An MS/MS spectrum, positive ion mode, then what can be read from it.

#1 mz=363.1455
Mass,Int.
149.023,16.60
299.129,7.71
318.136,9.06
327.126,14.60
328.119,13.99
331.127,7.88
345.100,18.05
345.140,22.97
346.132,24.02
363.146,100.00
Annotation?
Tentative composition C19H23O7+. The call may need more than this one scan. Observed at 221 s.

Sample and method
Source given for the study: environmental samples
Acquired on: Q Exactive
Preparation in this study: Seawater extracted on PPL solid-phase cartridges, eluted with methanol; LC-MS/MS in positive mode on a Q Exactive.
Extract: PPL solid-phase extraction
Method: positive mode
Material: seawater dissolved organic matter
Title: Marine DOM Hawaii K-Bay Survey
Tags: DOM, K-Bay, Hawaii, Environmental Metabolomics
